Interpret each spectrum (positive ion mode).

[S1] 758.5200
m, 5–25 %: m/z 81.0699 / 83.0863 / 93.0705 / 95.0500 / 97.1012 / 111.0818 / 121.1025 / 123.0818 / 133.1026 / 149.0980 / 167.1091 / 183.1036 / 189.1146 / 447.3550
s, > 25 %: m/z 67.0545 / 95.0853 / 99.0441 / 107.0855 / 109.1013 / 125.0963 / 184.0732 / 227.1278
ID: By mass alone: 111.0818 C7H11O+, 109.1013 C8H13+, 107.0855 C8H11+, 97.1012 C7H13+, 95.0500 C6H7O+, 93.0705 C7H9+, 83.0863 C6H11+, 81.0699 C6H9+, 67.0545 C5H7+. tR 5.6 min.

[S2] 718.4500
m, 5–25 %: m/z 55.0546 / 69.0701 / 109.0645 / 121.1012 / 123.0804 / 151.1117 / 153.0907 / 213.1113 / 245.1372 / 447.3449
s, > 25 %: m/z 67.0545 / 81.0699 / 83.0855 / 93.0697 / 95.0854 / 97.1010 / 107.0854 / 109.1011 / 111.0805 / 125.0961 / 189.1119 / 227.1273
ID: By mass alone: 109.1011 C8H13+, 107.0854 C8H11+, 97.1010 C7H13+, 95.0854 C7H11+, 93.0697 C7H9+, 83.0855 C6H11+, 81.0699 C6H9+, 69.0701 C5H9+, 67.0545 C5H7+, 55.0546 C4H7+. Formula candidates: C40H64NO10+ (score 0.13, explains 100%). tR 5.1 min.

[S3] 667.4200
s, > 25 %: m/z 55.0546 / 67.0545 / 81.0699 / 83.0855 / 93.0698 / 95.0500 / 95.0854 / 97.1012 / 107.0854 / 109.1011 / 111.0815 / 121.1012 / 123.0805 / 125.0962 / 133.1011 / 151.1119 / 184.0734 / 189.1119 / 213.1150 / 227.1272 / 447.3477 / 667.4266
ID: By mass alone: 133.1011 C10H13+, 111.0815 C7H11O+, 109.1011 C8H13+, 107.0854 C8H11+, 97.1012 C7H13+, 95.0854 C7H11+, 93.0698 C7H9+, 83.0855 C6H11+, 81.0699 C6H9+, 67.0545 C5H7+, 55.0546 C4H7+. Formula candidates: C40H59O8+ (score 0.11, explains 95%). tR 5.4 min.

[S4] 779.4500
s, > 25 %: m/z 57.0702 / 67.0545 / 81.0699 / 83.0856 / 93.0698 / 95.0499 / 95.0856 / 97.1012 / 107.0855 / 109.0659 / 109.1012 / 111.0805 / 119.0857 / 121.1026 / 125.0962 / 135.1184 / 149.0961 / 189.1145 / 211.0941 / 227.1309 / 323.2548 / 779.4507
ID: By mass alone: 119.0857 C9H11+, 109.1012 C8H13+, 109.0659 C7H9O+, 107.0855 C8H11+, 97.1012 C7H13+, 95.0856 C7H11+, 93.0698 C7H9+, 83.0856 C6H11+, 81.0699 C6H9+, 67.0545 C5H7+, 57.0702 C4H9+. tR 5.4 min.

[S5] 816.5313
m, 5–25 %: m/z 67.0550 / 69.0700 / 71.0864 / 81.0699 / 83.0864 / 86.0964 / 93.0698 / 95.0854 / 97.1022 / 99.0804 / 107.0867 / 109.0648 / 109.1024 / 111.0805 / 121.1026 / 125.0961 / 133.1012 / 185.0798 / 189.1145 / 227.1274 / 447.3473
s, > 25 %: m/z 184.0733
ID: By mass alone: 133.1012 C10H13+, 109.1024 C8H13+, 107.0867 C8H11+, 97.1022 C7H13+, 95.0854 C7H11+, 93.0698 C7H9+, 86.0964 C5H12N+, 83.0864 C6H11+, 81.0699 C6H9+, 71.0864 C5H11+, 69.0700 C5H9+, 67.0550 C5H7+. tR 5.5 min.

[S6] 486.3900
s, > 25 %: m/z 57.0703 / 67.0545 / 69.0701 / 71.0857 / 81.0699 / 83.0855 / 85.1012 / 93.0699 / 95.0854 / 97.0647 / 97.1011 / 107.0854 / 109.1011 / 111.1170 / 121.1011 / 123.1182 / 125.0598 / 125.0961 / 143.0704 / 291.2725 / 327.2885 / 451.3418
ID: By mass alone: 123.1182 C9H15+, 111.1170 C8H15+, 109.1011 C8H13+, 107.0854 C8H11+, 97.1011 C7H13+, 95.0854 C7H11+, 93.0699 C7H9+, 85.1012 C6H13+, 83.0855 C6H11+, 81.0699 C6H9+, 71.0857 C5H11+, 69.0701 C5H9+, 67.0545 C5H7+, 57.0703 C4H9+. Formula candidates: C31H52NO3+ (score 0.20, explains 100%); C26H52N3O5+ (score 0.14, explains 100%). tR 5.6 min.

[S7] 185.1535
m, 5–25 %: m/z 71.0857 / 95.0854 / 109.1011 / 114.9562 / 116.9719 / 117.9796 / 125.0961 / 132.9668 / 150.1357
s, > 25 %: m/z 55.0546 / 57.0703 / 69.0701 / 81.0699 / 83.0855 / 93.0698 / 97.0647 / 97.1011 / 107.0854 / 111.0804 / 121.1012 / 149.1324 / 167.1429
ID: [M+H]+ of C11H20O2; probably delta-Undecalactone, CCCCCCC1CCCC(=O)O1 or a near isomer. (p = 0.79). tR 5.4 min.
Chance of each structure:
delta-Undecalactone, CCCCCCC1CCCC(=O)O1 as [M+H]+, p=0.15
11-hydroxyundecanoic acid, O=C(O)CCCCCCCCCCO as [M+H-H2O]+, p=0.06
CCCCCCC1(C)CCC(=O)O1 as [M+H]+, p=0.04
not listed, p=0.75
Assigned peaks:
55.0546 C4H7+ (C7H14O2 lost)
57.0703 C4H9+ (C7H12O2 lost)
69.0701 C5H9+ (C6H12O2 lost)
71.0857 C5H11+ (C6H10O2 lost)
81.0699 C6H9+ (C5H12O2 lost)
83.0855 C6H11+ (C5H10O2 lost)
93.0698 C7H9+ (C4H12O2 lost)
95.0854 C7H11+ (C4H10O2 lost)
97.0647 C6H9O+ (C5H12O lost)
97.1011 C7H13+ (C4H8O2 lost)
107.0854 C8H11+ (C3H10O2 lost)
109.1011 C8H13+ (C3H8O2 lost)
111.0804 C7H11O+ (C4H10O lost)
149.1324 C11H17+ (2 H2O lost)
167.1429 C11H19O+ (H2O lost)

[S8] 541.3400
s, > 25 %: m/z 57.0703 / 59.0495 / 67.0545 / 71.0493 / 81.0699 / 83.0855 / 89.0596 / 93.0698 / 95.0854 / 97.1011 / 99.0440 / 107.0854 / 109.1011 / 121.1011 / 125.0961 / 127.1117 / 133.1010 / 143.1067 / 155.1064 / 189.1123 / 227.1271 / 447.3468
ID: Ion formula probably C29H49O9+. This ion alone may not settle the call. (p = 0.85). tR 5.3 min.
Assigned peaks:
57.0703 C4H9+
59.0495 C3H7O+
67.0545 C5H7+
71.0493 C4H7O+
81.0699 C6H9+
83.0855 C6H11+
89.0596 C4H9O2+
93.0698 C7H9+
95.0854 C7H11+
97.1011 C7H13+
99.0440 C5H7O2+
107.0854 C8H11+
109.1011 C8H13+
127.1117 C8H15O+
133.1010 C10H13+
143.1067 C8H15O2+
155.1064 C9H15O2+
189.1123 C9H17O4+
227.1271 C12H19O4+

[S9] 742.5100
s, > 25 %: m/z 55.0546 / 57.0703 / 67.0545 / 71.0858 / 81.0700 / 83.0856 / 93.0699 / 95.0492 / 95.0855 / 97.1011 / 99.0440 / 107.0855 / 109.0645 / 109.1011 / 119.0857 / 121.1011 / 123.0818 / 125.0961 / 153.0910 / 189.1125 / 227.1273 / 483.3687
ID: By mass alone: 119.0857 C9H11+, 109.1011 C8H13+, 107.0855 C8H11+, 97.1011 C7H13+, 95.0855 C7H11+, 93.0699 C7H9+, 83.0856 C6H11+, 81.0700 C6H9+, 71.0858 C5H11+, 67.0545 C5H7+, 57.0703 C4H9+, 55.0546 C4H7+. Formula candidates: C40H72NO11+ (score 0.13, explains 100%). tR 5.6 min.

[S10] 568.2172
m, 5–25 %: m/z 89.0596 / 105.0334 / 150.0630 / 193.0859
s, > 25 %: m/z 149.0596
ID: C30H34NO10+; most likely C30H30O10 as [M+NH4]+. No structure assigned. (p = 0.89). tR 5.2 min.
Chance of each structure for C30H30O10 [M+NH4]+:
O=C(OCCOCCOC(=O)c1ccccc1C(=O)OCCOCCOC(=O)c1ccccc1)c1ccccc1 (in silico), p=0.18
not listed, p=0.82
Assigned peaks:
89.0596 C4H9O2+
105.0334 C7H5O+
149.0596 C9H9O2+
193.0859 C11H13O3+

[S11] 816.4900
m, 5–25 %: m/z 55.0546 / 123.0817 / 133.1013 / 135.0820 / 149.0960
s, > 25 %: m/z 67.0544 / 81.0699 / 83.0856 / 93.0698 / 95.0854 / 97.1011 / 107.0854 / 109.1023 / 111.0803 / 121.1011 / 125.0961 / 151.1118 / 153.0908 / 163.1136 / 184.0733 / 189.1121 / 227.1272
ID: By mass alone: 133.1013 C10H13+, 109.1023 C8H13+, 107.0854 C8H11+, 97.1011 C7H13+, 95.0854 C7H11+, 93.0698 C7H9+, 83.0856 C6H11+, 81.0699 C6H9+, 67.0544 C5H7+, 55.0546 C4H7+. tR 5.1 min.

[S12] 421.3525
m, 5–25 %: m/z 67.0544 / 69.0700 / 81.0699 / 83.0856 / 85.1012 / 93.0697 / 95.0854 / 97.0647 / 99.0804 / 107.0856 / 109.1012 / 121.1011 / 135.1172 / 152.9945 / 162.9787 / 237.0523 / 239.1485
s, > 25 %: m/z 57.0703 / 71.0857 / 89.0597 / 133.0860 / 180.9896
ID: C23H49O6+; most likely C23H48O6 as [M+H]+. No structure assigned. Likely class: Organooxygen compounds. (p = 0.90). tR 5.5 min.
Chance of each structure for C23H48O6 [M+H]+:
2-[2-[2-[2-(2-tridecoxyethoxy)ethoxy]ethoxy]ethoxy]ethanol, CCCCCCCCCCCCCOCCOCCOCCOCCOCCO, p=0.30
not listed, p=0.70
Assigned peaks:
57.0703 C4H9+
67.0544 C5H7+
69.0700 C5H9+
71.0857 C5H11+
81.0699 C6H9+
83.0856 C6H11+
85.1012 C6H13+
93.0697 C7H9+
95.0854 C7H11+
97.0647 C6H9O+
99.0804 C6H11O+
107.0856 C8H11+
109.1012 C8H13+
135.1172 C10H15+
239.1485 C10H23O6+ (C13H26 lost)

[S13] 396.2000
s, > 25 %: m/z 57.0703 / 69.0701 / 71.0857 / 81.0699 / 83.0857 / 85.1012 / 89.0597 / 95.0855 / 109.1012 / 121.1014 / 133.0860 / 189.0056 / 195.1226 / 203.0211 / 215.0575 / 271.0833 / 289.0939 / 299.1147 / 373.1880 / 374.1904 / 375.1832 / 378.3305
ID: By mass alone: 109.1012 C8H13+, 95.0855 C7H11+, 89.0597 C4H9O2+, 85.1012 C6H13+, 83.0857 C6H11+, 81.0699 C6H9+, 71.0857 C5H11+, 69.0701 C5H9+, 57.0703 C4H9+. Possible markers: 89.0597 (polyethylene glycol unit). tR 5.4 min.

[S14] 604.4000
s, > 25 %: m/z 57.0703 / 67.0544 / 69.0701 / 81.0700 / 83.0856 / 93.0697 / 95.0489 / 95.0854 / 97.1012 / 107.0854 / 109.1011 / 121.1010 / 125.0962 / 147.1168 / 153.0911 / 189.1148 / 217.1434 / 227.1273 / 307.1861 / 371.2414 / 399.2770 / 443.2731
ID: By mass alone: 147.1168 C11H15+, 109.1011 C8H13+, 107.0854 C8H11+, 97.1012 C7H13+, 93.0697 C7H9+, 83.0856 C6H11+, 81.0700 C6H9+, 69.0701 C5H9+, 67.0544 C5H7+, 57.0703 C4H9+. tR 5.5 min.

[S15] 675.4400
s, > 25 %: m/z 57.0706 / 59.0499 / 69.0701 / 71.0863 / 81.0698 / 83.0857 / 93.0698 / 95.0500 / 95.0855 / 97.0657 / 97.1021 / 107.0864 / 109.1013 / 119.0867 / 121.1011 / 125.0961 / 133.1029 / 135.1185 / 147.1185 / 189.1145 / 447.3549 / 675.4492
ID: By mass alone: 109.1013 C8H13+, 107.0864 C8H11+, 97.1021 C7H13+, 95.0855 C7H11+, 93.0698 C7H9+, 83.0857 C6H11+, 81.0698 C6H9+, 71.0863 C5H11+, 69.0701 C5H9+, 59.0499 C3H7O+, 57.0706 C4H9+. tR 5.6 min.

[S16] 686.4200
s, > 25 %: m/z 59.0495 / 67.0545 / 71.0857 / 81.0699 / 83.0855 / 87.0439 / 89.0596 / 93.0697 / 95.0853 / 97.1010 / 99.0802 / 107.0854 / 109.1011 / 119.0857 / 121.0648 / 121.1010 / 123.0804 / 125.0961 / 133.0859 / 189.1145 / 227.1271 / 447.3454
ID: By mass alone: 119.0857 C9H11+, 109.1011 C8H13+, 107.0854 C8H11+, 97.1010 C7H13+, 89.0596 C4H9O2+, 87.0439 C4H7O2+, 83.0855 C6H11+, 81.0699 C6H9+, 71.0857 C5H11+, 67.0545 C5H7+, 59.0495 C3H7O+. Possible markers: 89.0596 (polyethylene glycol unit). tR 5.2 min.

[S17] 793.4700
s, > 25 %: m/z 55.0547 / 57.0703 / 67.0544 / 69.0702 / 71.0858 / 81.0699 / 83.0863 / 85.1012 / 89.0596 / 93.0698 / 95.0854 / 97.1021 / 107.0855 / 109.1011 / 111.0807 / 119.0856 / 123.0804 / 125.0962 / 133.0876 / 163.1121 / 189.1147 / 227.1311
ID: By mass alone: 119.0856 C9H11+, 109.1011 C8H13+, 107.0855 C8H11+, 97.1021 C7H13+, 95.0854 C7H11+, 93.0698 C7H9+, 89.0596 C4H9O2+, 85.1012 C6H13+, 83.0863 C6H11+, 81.0699 C6H9+, 71.0858 C5H11+, 69.0702 C5H9+, 67.0544 C5H7+, 57.0703 C4H9+, 55.0547 C4H7+. Possible markers: 89.0596 (polyethylene glycol unit). tR 5.4 min.

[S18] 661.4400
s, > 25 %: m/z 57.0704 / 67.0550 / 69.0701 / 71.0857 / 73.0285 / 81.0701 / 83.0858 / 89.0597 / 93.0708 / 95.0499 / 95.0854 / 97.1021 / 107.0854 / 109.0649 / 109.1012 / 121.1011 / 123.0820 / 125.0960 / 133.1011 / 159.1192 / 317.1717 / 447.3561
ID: By mass alone: 133.1011 C10H13+, 109.1012 C8H13+, 107.0854 C8H11+, 97.1021 C7H13+, 95.0854 C7H11+, 93.0708 C7H9+, 89.0597 C4H9O2+, 83.0858 C6H11+, 81.0701 C6H9+, 73.0285 C3H5O2+, 71.0857 C5H11+, 69.0701 C5H9+, 67.0550 C5H7+, 57.0704 C4H9+. Possible markers: 89.0597 (polyethylene glycol unit). tR 5.6 min.

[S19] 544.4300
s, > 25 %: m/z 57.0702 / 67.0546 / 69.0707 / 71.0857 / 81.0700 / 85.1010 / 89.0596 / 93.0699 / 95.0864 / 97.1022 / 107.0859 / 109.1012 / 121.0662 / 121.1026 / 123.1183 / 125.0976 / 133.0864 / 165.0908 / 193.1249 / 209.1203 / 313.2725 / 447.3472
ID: By mass alone: 109.1012 C8H13+, 107.0859 C8H11+, 97.1022 C7H13+, 95.0864 C7H11+, 93.0699 C7H9+, 89.0596 C4H9O2+, 85.1010 C6H13+, 81.0700 C6H9+, 71.0857 C5H11+, 69.0707 C5H9+, 67.0546 C5H7+, 57.0702 C4H9+. Possible markers: 89.0596 (polyethylene glycol unit). Formula candidates: C29H58N3O6+ (score 0.12, explains 91%). tR 5.6 min.

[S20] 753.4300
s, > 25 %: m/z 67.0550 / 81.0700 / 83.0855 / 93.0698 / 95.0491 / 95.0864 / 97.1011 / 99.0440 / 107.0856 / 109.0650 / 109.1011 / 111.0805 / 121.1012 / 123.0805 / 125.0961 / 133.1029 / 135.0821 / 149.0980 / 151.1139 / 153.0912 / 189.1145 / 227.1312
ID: By mass alone: 109.1011 C8H13+, 107.0856 C8H11+, 97.1011 C7H13+, 95.0864 C7H11+, 93.0698 C7H9+, 83.0855 C6H11+, 81.0700 C6H9+, 67.0550 C5H7+. tR 5.1 min.

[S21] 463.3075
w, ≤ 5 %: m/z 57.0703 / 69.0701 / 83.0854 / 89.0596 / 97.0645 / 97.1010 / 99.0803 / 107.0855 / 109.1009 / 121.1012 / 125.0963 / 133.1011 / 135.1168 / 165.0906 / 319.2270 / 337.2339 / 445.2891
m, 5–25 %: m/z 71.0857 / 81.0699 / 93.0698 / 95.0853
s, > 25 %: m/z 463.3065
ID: By mass alone: 135.1168 C10H15+, 133.1011 C10H13+, 107.0855 C8H11+, 97.1010 C7H13+, 93.0698 C7H9+, 89.0596 C4H9O2+, 83.0854 C6H11+, 81.0699 C6H9+, 71.0857 C5H11+, 69.0701 C5H9+, 57.0703 C4H9+. Possible markers: 89.0596 (polyethylene glycol unit). Formula candidates: C27H43O6+ (score 0.12, explains 91%). tR 5.4 min.

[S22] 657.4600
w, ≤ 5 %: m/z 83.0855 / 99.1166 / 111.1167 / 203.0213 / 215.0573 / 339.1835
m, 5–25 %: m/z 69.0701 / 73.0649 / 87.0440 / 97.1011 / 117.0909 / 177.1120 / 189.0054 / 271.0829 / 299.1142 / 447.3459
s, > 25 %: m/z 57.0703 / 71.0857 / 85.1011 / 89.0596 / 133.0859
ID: By mass alone: 97.1011 C7H13+, 89.0596 C4H9O2+, 87.0440 C4H7O2+, 85.1011 C6H13+, 71.0857 C5H11+, 69.0701 C5H9+, 57.0703 C4H9+. Possible markers: 89.0596 (polyethylene glycol unit). tR 5.4 min.

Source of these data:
Organism or sample type: Homo sapiens
MS platform: Q Exactive
Preparation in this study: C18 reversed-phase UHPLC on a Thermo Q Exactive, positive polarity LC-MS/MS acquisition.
Method: C18 RP-UHPLC, positive mode, Q Exactive
Material: feces
Data set: ONR HumanStudy
